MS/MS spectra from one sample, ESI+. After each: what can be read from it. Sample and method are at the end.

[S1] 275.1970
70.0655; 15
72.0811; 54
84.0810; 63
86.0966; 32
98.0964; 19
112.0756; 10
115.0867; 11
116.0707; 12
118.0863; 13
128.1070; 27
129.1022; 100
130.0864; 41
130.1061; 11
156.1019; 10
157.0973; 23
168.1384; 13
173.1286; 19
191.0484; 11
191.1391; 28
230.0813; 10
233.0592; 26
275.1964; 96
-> Ion C13H27N2O4+, likely [M+H]+ of C13H26N2O4; structure open. Elutes at 0.8 min.
Structure candidates for C13H26N2O4 [M+H]+, most likely first: 6-amino-2-(2-hydroxyheptanoylamino)hexanoic acid, CCCCCC(O)C(=O)NC(CCCCN)C(=O)O (0.05) | CCCCC(O)CC(=O)NC(CCCCN)C(=O)O (in silico) (0.05) | other (0.90)
Peak assignments: m/z 275.1964 C13H27N2O4+ precursor | m/z 191.1391 C8H19N2O3+ loss of C5H8O | m/z 173.1286 C8H17N2O2+ loss of C5H10O2 | m/z 168.1384 C10H18NO+ loss of C3H9NO3 | m/z 157.0973 C7H13N2O2+ loss of C6H14O2 | m/z 156.1019 C8H14NO2+ loss of C5H13NO2 | m/z 130.0864 C6H12NO2+ loss of C7H15NO2 | m/z 129.1022 C6H13N2O+ loss of C7H14O3 | m/z 128.1070 C7H14NO+ loss of C6H13NO3 | m/z 118.0863 C5H12NO2+ loss of C8H15NO2 | m/z 116.0707 C5H10NO2+ loss of C8H17NO2 | m/z 115.0867 C5H11N2O+ loss of C8H16O3 | m/z 112.0756 C6H10NO+ loss of C7H17NO3 | m/z 98.0964 C6H12N+ loss of C7H15NO4 | m/z 86.0966 C5H12N+ loss of C8H15NO4 | m/z 84.0810 C5H10N+ loss of C8H17NO4 | m/z 72.0811 C4H10N+ | m/z 70.0655 C4H8N+

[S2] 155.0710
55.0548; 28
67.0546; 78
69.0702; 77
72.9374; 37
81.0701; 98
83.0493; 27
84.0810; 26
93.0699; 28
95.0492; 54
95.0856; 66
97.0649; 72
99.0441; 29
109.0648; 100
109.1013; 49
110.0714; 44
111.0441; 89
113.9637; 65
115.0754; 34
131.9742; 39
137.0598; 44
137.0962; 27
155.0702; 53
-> Losses from the precursor: CH2O2 to 109.0648, C2H4O2 to 95.0492, C2H2O3 to 81.0701, C3H2O3 to 69.0702. By mass alone: 95.0856 C7H11+, 93.0699 C7H9+, 81.0701 C6H9+, 69.0702 C5H9+, 67.0546 C5H7+, 55.0548 C4H7+. Formula: undetermined. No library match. Elutes at 0.8 min.

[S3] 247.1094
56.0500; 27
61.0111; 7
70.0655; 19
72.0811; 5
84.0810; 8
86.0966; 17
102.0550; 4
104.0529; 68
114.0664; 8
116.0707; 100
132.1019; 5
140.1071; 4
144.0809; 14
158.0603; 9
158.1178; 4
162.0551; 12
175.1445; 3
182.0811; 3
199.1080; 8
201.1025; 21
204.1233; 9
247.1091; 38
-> [M+H]+ of C10H18N2O3S; probably Methionylproline, CSCCC(N)C(=O)N1CCCC1C(=O)O or a near isomer. Class: Carboxylic acids and derivatives. Elutes at 0.8 min.
Structure candidates for C10H18N2O3S [M+H]+, most likely first: Methionylproline, CSCCC(N)C(=O)N1CCCC1C(=O)O (0.72) | other (0.28)
Peak assignments: m/z 247.1091 C10H19N2O3S+ precursor | m/z 199.1080 C9H15N2O3+ loss of CH4S | m/z 144.0809 C10H10N+ loss of H9NO3S | m/z 132.1019 C6H14NO2+ loss of C4H5NOS | m/z 116.0707 C5H10NO2+ loss of C5H9NOS | m/z 104.0529 C4H10NS+ loss of C6H9NO3 | m/z 86.0966 C5H12N+ loss of C5H7NO3S | m/z 84.0810 C5H10N+ loss of C5H9NO3S | m/z 72.0811 C4H10N+ loss of C6H9NO3S | m/z 70.0655 C4H8N+ loss of C6H11NO3S | m/z 61.0111 C2H5S+ loss of C8H14N2O3 | m/z 56.0500 C3H6N+ loss of C7H13NO3S

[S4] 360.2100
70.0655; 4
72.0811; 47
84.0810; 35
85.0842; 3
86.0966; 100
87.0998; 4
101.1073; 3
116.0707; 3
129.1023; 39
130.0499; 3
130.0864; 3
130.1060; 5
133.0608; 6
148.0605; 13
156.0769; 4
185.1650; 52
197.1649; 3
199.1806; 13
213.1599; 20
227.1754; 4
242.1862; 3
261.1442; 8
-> By mass alone: 86.0966 C5H12N+, 84.0810 C5H10N+, 72.0811 C4H10N+. Commonly read as 86.0966 (leucine or isoleucine immonium), 84.0810 (lysine or pipecolate immonium), though other structures fit. Formula: undetermined. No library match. Elutes at 0.8 min.

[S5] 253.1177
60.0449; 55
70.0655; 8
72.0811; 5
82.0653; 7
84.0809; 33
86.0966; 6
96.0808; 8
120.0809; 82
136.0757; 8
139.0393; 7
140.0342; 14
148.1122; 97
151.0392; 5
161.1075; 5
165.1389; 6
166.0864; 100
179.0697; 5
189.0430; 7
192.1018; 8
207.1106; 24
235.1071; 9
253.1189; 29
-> [M+H]+ of C12H16N2O4; probably Ser-phe, NC(CO)C(=O)NC(Cc1ccccc1)C(=O)O or a near isomer. Elutes at 0.9 min.
Structure candidates for C12H16N2O4 [M+H]+, most likely first: Ser-phe, NC(CO)C(=O)NC(Cc1ccccc1)C(=O)O (0.87) | other (0.13)
Peak assignments: m/z 253.1189 C12H17N2O4+ precursor | m/z 235.1071 C12H15N2O3+ loss of H2O | m/z 192.1018 C11H14NO2+ loss of CH3NO2 | m/z 179.0697 C10H11O3+ loss of C2H6N2O | m/z 166.0864 C9H12NO2+ loss of C3H5NO2 | m/z 165.1389 C10H17N2+ loss of C2O4 | m/z 161.1075 C10H13N2+ loss of C2H4O4 | m/z 151.0392 C8H7O3+ loss of C4H10N2O | m/z 148.1122 C10H14N+ loss of C2H3NO4 | m/z 140.0342 C6H6NO3+ loss of C6H11NO | m/z 139.0393 C7H7O3+ loss of C5H10N2O | m/z 136.0757 C8H10NO+ loss of C4H7NO3 | m/z 120.0809 C8H10N+ loss of C4H7NO4 | m/z 96.0808 C6H10N+ loss of C6H7NO4 | m/z 86.0966 C5H12N+ loss of C7H5NO4 | m/z 84.0809 C5H10N+ loss of C7H7NO4 | m/z 82.0653 C5H8N+ loss of C7H9NO4 | m/z 72.0811 C4H10N+ loss of C8H7NO4 | m/z 70.0655 C4H8N+ loss of C8H9NO4 | m/z 60.0449 C2H6NO+ loss of C10H11NO3

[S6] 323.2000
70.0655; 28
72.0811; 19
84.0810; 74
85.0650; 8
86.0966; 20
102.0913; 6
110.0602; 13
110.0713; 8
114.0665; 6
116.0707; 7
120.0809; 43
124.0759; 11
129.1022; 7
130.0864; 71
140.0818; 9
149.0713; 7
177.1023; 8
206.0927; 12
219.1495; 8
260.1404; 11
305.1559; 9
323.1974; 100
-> By mass alone: 120.0809 C8H10N+, 116.0707 C5H10NO2+, 86.0966 C5H12N+, 84.0810 C5H10N+, 72.0811 C4H10N+, 70.0655 C4H8N+. Commonly read as 120.0809 (phenylalanine immonium), 86.0966 (leucine or isoleucine immonium), 84.0810 (lysine or pipecolate immonium), though other structures fit. Formula: undetermined. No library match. Elutes at 0.9 min.

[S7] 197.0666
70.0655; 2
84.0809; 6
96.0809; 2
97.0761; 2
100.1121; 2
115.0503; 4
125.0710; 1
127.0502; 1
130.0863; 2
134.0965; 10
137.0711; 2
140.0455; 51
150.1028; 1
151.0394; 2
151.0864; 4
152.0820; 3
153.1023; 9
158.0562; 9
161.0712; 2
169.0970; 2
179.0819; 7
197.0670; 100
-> [M+H]+ of C7H8N4O3; best candidate, uncertain: 1,7-dimethyluric acid, Cn1c(=O)[nH]c2[nH]c(=O)n(C)c2c1=O. Elutes at 0.9 min.
Structure candidates for C7H8N4O3 [M+H]+, most likely first: 1,7-dimethyluric acid, Cn1c(=O)[nH]c2[nH]c(=O)n(C)c2c1=O (0.56) | 1,9-dimethyluric acid, Cn1c(=O)[nH]c2c([nH]c(=O)n2C)c1=O (0.04) | 1,3-dimethyluric acid, Cn1c(=O)c2[nH]c(=O)[nH]c2n(C)c1=O (0.03) | other (0.37)
Peak assignments: m/z 197.0670 C7H9N4O3+ precursor | m/z 158.0562 C5H8N3O3+ loss of C2HN | m/z 140.0455 C5H6N3O2+ loss of C2H3NO | m/z 115.0503 C4H7N2O2+ loss of C3H2N2O | m/z 97.0761 C5H9N2+ loss of C2N2O3 | m/z 70.0655 C4H8N+ loss of C3HN3O3

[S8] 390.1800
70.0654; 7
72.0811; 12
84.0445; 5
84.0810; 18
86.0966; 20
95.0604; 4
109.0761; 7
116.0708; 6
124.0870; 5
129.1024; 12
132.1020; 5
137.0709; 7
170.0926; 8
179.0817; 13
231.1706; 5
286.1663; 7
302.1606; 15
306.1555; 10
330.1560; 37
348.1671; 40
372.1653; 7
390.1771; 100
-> By mass alone: 116.0708 C5H10NO2+, 109.0761 C6H9N2+, 95.0604 C5H7N2+, 86.0966 C5H12N+, 84.0810 C5H10N+, 84.0445 C4H6NO+, 72.0811 C4H10N+, 70.0654 C4H8N+. Commonly read as 86.0966 (leucine or isoleucine immonium), 84.0810 (lysine or pipecolate immonium), 70.0654 (proline immonium), though other structures fit. Formula: undetermined. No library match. Elutes at 0.9 min.

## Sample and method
Sample origin: Homo sapiens
Acquired on: Q Exactive
Sample: extract: ethanol-water (9:1); material: feces; method: C18 positive ESI, Q Exactive; clinical group: healthy
Dataset: Amerindians UrbanizationGradient
